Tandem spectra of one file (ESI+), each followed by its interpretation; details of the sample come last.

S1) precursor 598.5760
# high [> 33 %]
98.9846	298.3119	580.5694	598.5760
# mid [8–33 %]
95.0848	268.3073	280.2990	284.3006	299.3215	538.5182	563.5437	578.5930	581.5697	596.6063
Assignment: Likely formula C37H75NO4 ([M+H]+, ion C37H76NO4+). Confidence 0.98. It comes off at 550 s.
Peaks:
  95.0848 C7H11+
  280.2990 C19H38N+
  298.3119 C19H40NO+
  538.5182 C34H68NO3+ (loss of C3H8O)
  580.5694 C37H74NO3+ (loss of H2O)
  598.5760 C37H76NO4+ (precursor)

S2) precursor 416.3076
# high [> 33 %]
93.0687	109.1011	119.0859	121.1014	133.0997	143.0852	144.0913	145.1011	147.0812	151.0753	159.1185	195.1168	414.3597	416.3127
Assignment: By mass alone: 145.1011 C11H13+, 143.0852 C11H11+, 121.1014 C9H13+, 119.0859 C9H11+, 109.1011 C8H13+. It comes off at 500 s.

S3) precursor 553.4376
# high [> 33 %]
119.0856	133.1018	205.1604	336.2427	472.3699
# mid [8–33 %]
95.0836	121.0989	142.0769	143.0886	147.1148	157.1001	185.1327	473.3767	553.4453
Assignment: Best ion formula, uncertain: C38H58NaO+. Confidence 0.51. It comes off at 709 s.
Peaks:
  119.0856 C9H11+
  133.1018 C10H13+
  142.0769 C11H10+•
  157.1001 C12H13+
  185.1327 C14H17+

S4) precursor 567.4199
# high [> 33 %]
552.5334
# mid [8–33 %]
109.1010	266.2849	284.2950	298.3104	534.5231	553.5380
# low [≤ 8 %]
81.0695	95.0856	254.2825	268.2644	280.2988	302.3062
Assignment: By mass alone: 109.1010 C8H13+, 95.0856 C7H11+. It comes off at 516 s.

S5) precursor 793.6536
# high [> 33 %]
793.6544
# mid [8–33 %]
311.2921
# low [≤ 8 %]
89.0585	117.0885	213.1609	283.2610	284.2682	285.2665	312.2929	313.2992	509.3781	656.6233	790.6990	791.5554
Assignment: Best ion formula, uncertain: C44H90NO10+. The selected precursor is its M+1 isotope peak. It comes off at 541 s.

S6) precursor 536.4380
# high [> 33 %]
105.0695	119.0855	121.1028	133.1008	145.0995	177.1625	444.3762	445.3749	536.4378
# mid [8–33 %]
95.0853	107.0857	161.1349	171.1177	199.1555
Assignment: Mass differences fit C3H9NO2 to 445.3749. By mass alone: 171.1177 C13H15+, 133.1008 C10H13+, 119.0855 C9H11+, 107.0857 C8H11+, 105.0695 C8H9+, 95.0853 C7H11+. It comes off at 603 s.

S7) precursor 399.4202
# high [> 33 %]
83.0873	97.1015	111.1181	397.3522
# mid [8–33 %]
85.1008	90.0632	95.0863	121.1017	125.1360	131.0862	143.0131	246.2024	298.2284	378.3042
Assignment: Best ion formula, uncertain: C26H55O2+. It comes off at 497 s.

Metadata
Organism or sample type: Homo sapiens
MS platform: maXis
Sample: extract: 90% ethanol; method: RP C18 LC-MS/MS positive, maXis qTOF; material: feces (swab extract)
Data set: AMG 500 antibiotics 09222016
Keywords: Fecal, American Gut, antibiotic
